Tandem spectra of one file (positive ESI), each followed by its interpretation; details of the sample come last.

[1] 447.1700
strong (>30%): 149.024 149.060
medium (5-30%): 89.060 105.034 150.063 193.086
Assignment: Candidate ion formulas, none certain: C21H27N4O5S+, score 0.17. Low-mass fragments fit 89.060 C4H9O2+. Possible markers: 89.060 (polyethylene glycol unit). tR 3.3 min.

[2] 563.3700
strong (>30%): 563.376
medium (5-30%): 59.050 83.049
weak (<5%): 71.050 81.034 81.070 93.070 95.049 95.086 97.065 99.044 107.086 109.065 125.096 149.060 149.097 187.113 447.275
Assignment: Candidate ion formulas, none certain: C31H51N2O7+, score 0.12. Low-mass fragments fit 149.097 C10H13O+, 107.086 C8H11+, 95.086 C7H11+, 93.070 C7H9+, 81.070 C6H9+, 71.050 C4H7O+, 59.050 C3H7O+. tR 3.3 min.

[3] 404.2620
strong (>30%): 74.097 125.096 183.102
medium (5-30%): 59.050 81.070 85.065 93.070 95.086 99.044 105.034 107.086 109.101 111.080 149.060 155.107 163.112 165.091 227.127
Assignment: Tentative composition C20H38NO7+. A better scan would help confirm this. Estimated probability 0.70. tR 3.3 min.
Fragment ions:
- 59.050 C3H7O+
- 81.070 C6H9+
- 85.065 C5H9O+
- 93.070 C7H9+
- 95.086 C7H11+
- 99.044 C5H7O2+
- 105.034 C7H5O+
- 107.086 C8H11+
- 109.101 C8H13+
- 111.080 C7H11O+
- 125.096 C8H13O+
- 149.060 C9H9O2+
- 155.107 C9H15O2+
- 163.112 C11H15O+
- 165.091 C10H13O2+
- 183.102 C10H15O3+
- 227.127 C12H19O4+

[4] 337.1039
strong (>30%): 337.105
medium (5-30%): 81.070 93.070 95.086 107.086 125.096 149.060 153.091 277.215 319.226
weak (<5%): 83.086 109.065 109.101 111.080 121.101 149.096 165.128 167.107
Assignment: Tentative composition C18H18NaO5+. Estimated probability 0.59. tR 3.3 min.
Fragment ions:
- 81.070 C6H9+
- 83.086 C6H11+
- 93.070 C7H9+
- 95.086 C7H11+
- 107.086 C8H11+
- 109.065 C7H9O+
- 109.101 C8H13+
- 111.080 C7H11O+
- 121.101 C9H13+
- 125.096 C8H13O+
- 149.060 C9H9O2+
- 149.096 C10H13O+
- 153.091 C9H13O2+
- 167.107 C10H15O2+
- 337.105 precursor

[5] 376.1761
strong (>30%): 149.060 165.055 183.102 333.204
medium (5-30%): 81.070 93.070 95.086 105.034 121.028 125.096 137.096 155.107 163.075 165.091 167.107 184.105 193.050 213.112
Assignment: Tentative composition C20H26NO6+. A better scan would help confirm this. Estimated probability 0.80. tR 3.3 min.
Fragment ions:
- 81.070 C6H9+
- 93.070 C7H9+
- 95.086 C7H11+
- 105.034 C7H5O+
- 121.028 C7H5O2+
- 125.096 C8H13O+
- 137.096 C9H13O+
- 149.060 C9H9O2+
- 155.107 C9H15O2+
- 163.075 C10H11O2+
- 165.055 C9H9O3+
- 165.091 C10H13O2+
- 167.107 C10H15O2+
- 183.102 C10H15O3+
- 193.050 C10H9O4+
- 213.112 C11H17O4+

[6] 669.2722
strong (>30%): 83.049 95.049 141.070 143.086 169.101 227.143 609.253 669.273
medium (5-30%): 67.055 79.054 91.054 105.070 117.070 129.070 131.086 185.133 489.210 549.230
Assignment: C30H46NaO15+; most likely C30H46O15 as [M+Na]+. No structure assigned. This ion alone may not settle the call. Estimated probability 0.84. tR 3.3 min.
Fragment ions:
- 67.055 C5H7+
- 79.054 C6H7+
- 83.049 C5H7O+
- 91.054 C7H7+
- 95.049 C6H7O+
- 105.070 C8H9+
- 117.070 C9H9+
- 129.070 C10H9+
- 131.086 C10H11+
- 141.070 C11H9+
- 143.086 C11H11+
- 169.101 C13H13+
- 185.133 C14H17+
- 227.143 C16H19O+
- 489.210 C24H34NaO9+
- 609.253 C28H42NaO13+ (C2H4O2 lost)
- 669.273 precursor

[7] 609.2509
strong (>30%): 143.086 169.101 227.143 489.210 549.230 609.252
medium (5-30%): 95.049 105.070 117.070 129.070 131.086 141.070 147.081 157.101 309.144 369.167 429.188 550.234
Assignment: C28H42NaO13+; most likely C28H42O13 as [M+Na]+. No structure assigned. Estimated probability 0.85. tR 3.3 min.
Fragment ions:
- 95.049 C6H7O+
- 105.070 C8H9+
- 117.070 C9H9+
- 129.070 C10H9+
- 131.086 C10H11+
- 141.070 C11H9+
- 143.086 C11H11+
- 147.081 C10H11O+
- 157.101 C12H13+
- 169.101 C13H13+
- 227.143 C16H19O+
- 369.167 C20H26NaO5+
- 429.188 C22H30NaO7+
- 549.230 C26H38NaO11+ (C2H4O2 lost)
- 609.252 precursor

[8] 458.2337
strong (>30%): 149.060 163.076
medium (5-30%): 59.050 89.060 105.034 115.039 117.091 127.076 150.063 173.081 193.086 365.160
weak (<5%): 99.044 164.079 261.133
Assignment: Low-mass fragments fit 115.039 C5H7O3+, 89.060 C4H9O2+, 59.050 C3H7O+. tR 3.4 min.

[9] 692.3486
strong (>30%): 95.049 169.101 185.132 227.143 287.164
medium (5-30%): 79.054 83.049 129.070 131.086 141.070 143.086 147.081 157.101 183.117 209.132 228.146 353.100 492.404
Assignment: Low-mass fragments fit 169.101 C13H13+, 157.101 C12H13+, 143.086 C11H11+, 141.070 C11H9+, 131.086 C10H11+, 129.070 C10H9+, 79.054 C6H7+. tR 3.4 min.

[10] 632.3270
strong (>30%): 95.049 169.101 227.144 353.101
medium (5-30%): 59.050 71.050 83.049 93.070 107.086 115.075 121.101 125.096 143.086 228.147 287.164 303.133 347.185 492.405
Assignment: Tentative composition C30H50NO13+. Estimated probability 0.77. tR 3.4 min.
Fragment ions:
- 59.050 C3H7O+
- 71.050 C4H7O+
- 83.049 C5H7O+
- 93.070 C7H9+
- 95.049 C6H7O+
- 107.086 C8H11+
- 115.075 C6H11O2+
- 121.101 C9H13+
- 125.096 C8H13O+
- 143.086 C11H11+
- 169.101 C13H13+
- 227.144 C16H19O+
- 287.164 C18H23O3+
- 303.133 C13H21NO7+•
- 347.185 C20H27O5+

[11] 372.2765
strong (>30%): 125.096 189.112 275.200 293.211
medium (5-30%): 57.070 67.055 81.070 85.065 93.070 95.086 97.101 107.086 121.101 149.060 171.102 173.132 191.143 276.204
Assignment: Tentative composition C20H38NO5+. A better scan would help confirm this. Estimated probability 0.80. tR 3.4 min.
Fragment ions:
- 57.070 C4H9+
- 67.055 C5H7+
- 81.070 C6H9+
- 85.065 C5H9O+
- 93.070 C7H9+
- 95.086 C7H11+
- 97.101 C7H13+
- 107.086 C8H11+
- 121.101 C9H13+
- 125.096 C8H13O+
- 149.060 C9H9O2+
- 171.102 C9H15O3+
- 173.132 C13H17+
- 189.112 C9H17O4+
- 191.143 C13H19O+
- 275.200 C18H27O2+ (C2H11NO3 lost)
- 293.211 C18H29O3+ (C2H9NO2 lost)

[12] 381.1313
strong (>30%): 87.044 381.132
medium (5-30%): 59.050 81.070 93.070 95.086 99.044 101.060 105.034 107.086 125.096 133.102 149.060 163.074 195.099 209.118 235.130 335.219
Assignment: Tentative composition C20H22NaO6+. This spectrum alone may not be enough to confirm it. Estimated probability 0.56. tR 3.4 min.
Fragment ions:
- 59.050 C3H7O+
- 81.070 C6H9+
- 87.044 C4H7O2+
- 93.070 C7H9+
- 95.086 C7H11+
- 99.044 C5H7O2+
- 101.060 C5H9O2+
- 105.034 C7H5O+
- 107.086 C8H11+
- 125.096 C8H13O+
- 133.102 C10H13+
- 149.060 C9H9O2+
- 163.074 C8H12NaO2+
- 195.099 C9H16NaO3+
- 209.118 C12H17O3+
- 381.132 precursor

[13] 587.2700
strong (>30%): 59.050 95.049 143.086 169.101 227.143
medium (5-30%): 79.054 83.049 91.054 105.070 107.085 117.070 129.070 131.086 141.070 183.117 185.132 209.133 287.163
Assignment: Tentative composition C28H43O13+. Estimated probability 0.82. tR 3.4 min.
Fragment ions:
- 59.050 C3H7O+
- 79.054 C6H7+
- 83.049 C5H7O+
- 91.054 C7H7+
- 95.049 C6H7O+
- 105.070 C8H9+
- 107.085 C8H11+
- 117.070 C9H9+
- 129.070 C10H9+
- 131.086 C10H11+
- 141.070 C11H9+
- 143.086 C11H11+
- 169.101 C13H13+
- 183.117 C14H15+
- 185.132 C14H17+
- 209.133 C16H17+
- 227.143 C16H19O+
- 287.163 C18H23O3+

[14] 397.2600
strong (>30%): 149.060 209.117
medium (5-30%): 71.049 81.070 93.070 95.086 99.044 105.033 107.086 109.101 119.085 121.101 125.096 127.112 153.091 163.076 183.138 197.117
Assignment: C22H37O6+; most likely C22H36O6 as [M+H]+. No structure assigned. Estimated probability 0.72. tR 3.4 min.
Fragment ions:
- 71.049 C4H7O+
- 81.070 C6H9+
- 93.070 C7H9+
- 95.086 C7H11+
- 99.044 C5H7O2+
- 105.033 C7H5O+
- 107.086 C8H11+
- 109.101 C8H13+
- 119.085 C9H11+
- 121.101 C9H13+
- 125.096 C8H13O+
- 127.112 C8H15O+
- 149.060 C9H9O2+
- 153.091 C9H13O2+
- 163.076 C10H11O2+
- 183.138 C11H19O2+
- 197.117 C11H17O3+
- 209.117 C12H17O3+

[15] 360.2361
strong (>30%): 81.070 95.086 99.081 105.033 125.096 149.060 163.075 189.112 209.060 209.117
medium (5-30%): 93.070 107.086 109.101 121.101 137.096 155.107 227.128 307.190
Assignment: C18H34NO6+; most likely C18H30O6 as [M+NH4]+. No structure assigned. A better scan would help confirm this. Estimated probability 0.88. tR 3.4 min.
Fragment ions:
- 81.070 C6H9+
- 93.070 C7H9+
- 95.086 C7H11+
- 99.081 C6H11O+
- 105.033 C7H5O+
- 107.086 C8H11+
- 109.101 C8H13+
- 121.101 C9H13+
- 125.096 C8H13O+
- 137.096 C9H13O+
- 149.060 C9H9O2+
- 155.107 C9H15O2+
- 163.075 C10H11O2+
- 189.112 C9H17O4+
- 227.128 C12H19O4+
- 307.190 C18H27O4+ (2 H2O + NH3 lost)

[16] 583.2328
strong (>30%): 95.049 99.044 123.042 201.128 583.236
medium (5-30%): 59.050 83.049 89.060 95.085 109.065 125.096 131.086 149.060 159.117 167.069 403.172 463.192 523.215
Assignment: Tentative composition C26H40NaO13+. A better scan would help confirm this. Estimated probability 0.69. tR 3.4 min.
Fragment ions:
- 59.050 C3H7O+
- 83.049 C5H7O+
- 89.060 C4H9O2+
- 95.049 C6H7O+
- 95.085 C7H11+
- 99.044 C5H7O2+
- 109.065 C7H9O+
- 123.042 C5H8NaO2+
- 125.096 C8H13O+
- 131.086 C10H11+
- 149.060 C9H9O2+
- 159.117 C12H15+
- 167.069 C7H12NaO3+
- 201.128 C14H17O+
- 403.172 C20H28NaO7+
- 463.192 C22H32NaO9+
- 523.215 C24H36NaO11+ (C2H4O2 lost)
- 583.236 precursor

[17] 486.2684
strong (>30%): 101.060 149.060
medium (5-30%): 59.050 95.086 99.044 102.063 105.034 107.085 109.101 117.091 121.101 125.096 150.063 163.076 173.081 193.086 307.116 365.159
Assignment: Candidate ion formulas, none certain: C24H40NO9+, score 0.35. Low-mass fragments fit 121.101 C9H13+, 109.101 C8H13+, 107.085 C8H11+, 95.086 C7H11+, 59.050 C3H7O+. tR 3.4 min.

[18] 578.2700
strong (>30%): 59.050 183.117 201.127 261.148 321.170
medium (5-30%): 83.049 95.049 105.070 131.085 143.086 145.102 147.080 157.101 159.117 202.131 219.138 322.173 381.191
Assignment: Low-mass fragments fit 159.117 C12H15+, 157.101 C12H13+, 145.102 C11H13+, 143.086 C11H11+, 131.085 C10H11+, 105.070 C8H9+, 59.050 C3H7O+. tR 3.4 min.

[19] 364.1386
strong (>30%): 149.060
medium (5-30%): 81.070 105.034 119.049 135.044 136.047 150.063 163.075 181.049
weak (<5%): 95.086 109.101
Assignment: C18H22NO7+; most likely C18H18O7 as [M+NH4]+. No structure assigned. Estimated probability 0.88. tR 3.4 min.
Fragment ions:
- 81.070 C6H9+
- 95.086 C7H11+
- 105.034 C7H5O+
- 109.101 C8H13+
- 119.049 C8H7O+
- 135.044 C8H7O2+
- 149.060 C9H9O2+
- 163.075 C10H11O2+
- 181.049 C9H9O4+

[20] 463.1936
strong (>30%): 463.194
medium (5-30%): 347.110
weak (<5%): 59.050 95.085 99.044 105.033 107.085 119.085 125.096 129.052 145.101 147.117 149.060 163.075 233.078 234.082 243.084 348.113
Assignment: Tentative composition C22H32NaO9+. A better scan would help confirm this. Estimated probability 0.87. tR 3.4 min.
Fragment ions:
- 59.050 C3H7O+
- 95.085 C7H11+
- 99.044 C5H7O2+
- 105.033 C7H5O+
- 107.085 C8H11+
- 119.085 C9H11+
- 125.096 C8H13O+
- 129.052 C4H10NaO3+
- 145.101 C11H13+
- 147.117 C11H15+
- 149.060 C9H9O2+
- 163.075 C10H11O2+
- 233.078 C11H14NaO4+
- 243.084 C9H16NaO6+
- 347.110 C16H20NaO7+
- 463.194 precursor

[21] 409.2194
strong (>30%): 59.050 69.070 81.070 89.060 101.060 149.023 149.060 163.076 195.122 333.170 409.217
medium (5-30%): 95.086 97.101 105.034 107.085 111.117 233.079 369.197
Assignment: Candidate ion formulas, none certain: C22H33O7+, score 0.50. Low-mass fragments fit 111.117 C8H15+, 107.085 C8H11+, 97.101 C7H13+, 95.086 C7H11+, 89.060 C4H9O2+, 81.070 C6H9+, 69.070 C5H9+, 59.050 C3H7O+. Possible markers: 89.060 (polyethylene glycol unit). tR 3.4 min.

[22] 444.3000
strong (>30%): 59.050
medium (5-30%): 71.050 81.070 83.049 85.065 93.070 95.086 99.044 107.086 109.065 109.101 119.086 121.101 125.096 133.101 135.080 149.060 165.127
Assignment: Low-mass fragments fit 133.101 C10H13+, 121.101 C9H13+, 119.086 C9H11+, 109.101 C8H13+, 107.086 C8H11+, 95.086 C7H11+, 93.070 C7H9+, 81.070 C6H9+, 71.050 C4H7O+, 59.050 C3H7O+. tR 3.4 min.

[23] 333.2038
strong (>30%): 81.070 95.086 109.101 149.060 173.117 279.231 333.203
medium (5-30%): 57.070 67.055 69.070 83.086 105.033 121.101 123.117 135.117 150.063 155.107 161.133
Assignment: Tentative composition C18H30NaO4+. Estimated probability 0.56. tR 3.4 min.
Fragment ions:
- 57.070 C4H9+
- 67.055 C5H7+
- 69.070 C5H9+
- 81.070 C6H9+
- 83.086 C6H11+
- 95.086 C7H11+
- 105.033 C7H5O+
- 109.101 C8H13+
- 121.101 C9H13+
- 123.117 C9H15+
- 135.117 C10H15+
- 149.060 C9H9O2+
- 155.107 C9H15O2+
- 161.133 C12H17+
- 173.117 C9H17O3+
- 333.203 precursor

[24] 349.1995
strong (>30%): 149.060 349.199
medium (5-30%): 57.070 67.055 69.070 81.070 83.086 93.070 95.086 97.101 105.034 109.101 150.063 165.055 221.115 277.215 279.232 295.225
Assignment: Tentative composition C20H29O5+. A better scan would help confirm this. Estimated probability 0.77. tR 3.4 min.
Fragment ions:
- 57.070 C4H9+
- 67.055 C5H7+
- 69.070 C5H9+
- 81.070 C6H9+
- 83.086 C6H11+
- 93.070 C7H9+
- 95.086 C7H11+
- 97.101 C7H13+
- 105.034 C7H5O+
- 109.101 C8H13+
- 149.060 C9H9O2+
- 165.055 C9H9O3+
- 277.215 C18H29O2+ (C2O3 lost)
- 349.199 precursor

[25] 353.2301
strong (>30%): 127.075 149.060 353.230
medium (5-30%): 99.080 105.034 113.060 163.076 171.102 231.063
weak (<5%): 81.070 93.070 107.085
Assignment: Tentative composition C18H34NaO5+. Estimated probability 0.79. tR 3.4 min.
Fragment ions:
- 81.070 C6H9+
- 93.070 C7H9+
- 99.080 C6H11O+
- 105.034 C7H5O+
- 107.085 C8H11+
- 113.060 C6H9O2+
- 127.075 C7H11O2+
- 149.060 C9H9O2+
- 163.076 C10H11O2+
- 171.102 C9H15O3+
- 353.230 precursor

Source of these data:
Species: Homo sapiens
MS platform: Q Exactive
Time: day 3
Method: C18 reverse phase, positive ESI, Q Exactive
Extract: ethanol-water (9:1)
Material: arm skin swab
MassIVE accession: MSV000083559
